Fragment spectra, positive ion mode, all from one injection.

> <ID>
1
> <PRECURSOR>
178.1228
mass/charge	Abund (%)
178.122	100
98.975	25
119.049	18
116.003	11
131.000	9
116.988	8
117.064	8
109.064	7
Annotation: Best ion formula, uncertain: C11H16NO+. Retention 6.4 min.

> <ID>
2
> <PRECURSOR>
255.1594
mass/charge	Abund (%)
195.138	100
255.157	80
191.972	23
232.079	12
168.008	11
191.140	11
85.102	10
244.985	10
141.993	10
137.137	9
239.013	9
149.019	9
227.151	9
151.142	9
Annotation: Losses from the precursor: C2H4O2 to 195.138. Ranked ion formulas (unconfirmed): C14H23O4+ (score 0.24, explains 23%). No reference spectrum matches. Retention 6.6 min.

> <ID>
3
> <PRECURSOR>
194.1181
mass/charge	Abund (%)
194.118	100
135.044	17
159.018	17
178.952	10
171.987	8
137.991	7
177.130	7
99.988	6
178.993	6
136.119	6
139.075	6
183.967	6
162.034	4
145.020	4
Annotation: Best ion formula, uncertain: C11H16NO2+. A better scan would help confirm this. Retention 6.6 min.

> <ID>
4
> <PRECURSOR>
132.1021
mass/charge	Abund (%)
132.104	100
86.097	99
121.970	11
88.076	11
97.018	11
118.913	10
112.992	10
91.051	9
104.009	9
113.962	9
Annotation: Losses from the precursor: CH2O2 to 86.097. Ranked ion formulas (unconfirmed): C6H14NO2+ (score 0.48, explains 38%). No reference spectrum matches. Retention 6.9 min.

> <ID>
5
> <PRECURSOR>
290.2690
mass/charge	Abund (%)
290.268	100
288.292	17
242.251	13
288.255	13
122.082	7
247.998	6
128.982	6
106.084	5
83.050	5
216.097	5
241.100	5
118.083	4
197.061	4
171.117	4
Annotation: No formula scored well. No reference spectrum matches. Retention 7.0 min.

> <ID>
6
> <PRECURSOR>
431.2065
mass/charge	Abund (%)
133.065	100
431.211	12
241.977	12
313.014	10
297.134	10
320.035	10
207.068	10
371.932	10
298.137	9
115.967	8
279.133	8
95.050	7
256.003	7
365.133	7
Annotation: Best ion formula, uncertain: C24H31O7+. Estimated probability 0.56. Retention 7.2 min.
Peak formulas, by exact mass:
95.050 C6H7O+
133.065 C9H9O+
297.134 C15H21O6+
431.211 C24H31O7+ precursor

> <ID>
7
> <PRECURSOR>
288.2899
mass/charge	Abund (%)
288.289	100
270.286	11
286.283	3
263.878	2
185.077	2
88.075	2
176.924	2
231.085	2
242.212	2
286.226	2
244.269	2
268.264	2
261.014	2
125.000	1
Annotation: Best ion formula, uncertain: C17H38NO2+. Retention 7.3 min.

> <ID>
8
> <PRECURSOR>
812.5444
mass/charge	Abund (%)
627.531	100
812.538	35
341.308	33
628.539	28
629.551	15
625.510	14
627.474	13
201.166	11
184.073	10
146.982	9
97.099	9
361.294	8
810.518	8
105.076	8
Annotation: Composition C44H79NO10P+; not identified further. Retention 7.3 min.

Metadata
Species: Mus musculus
Instrument: Bruker impact HD (Q-TOF)
Study design: Maternal and fetal metabolites of pregnant mice at embryonic day 16.5 were profiled by LC-MS.
Time: embryonic day 16.5
Data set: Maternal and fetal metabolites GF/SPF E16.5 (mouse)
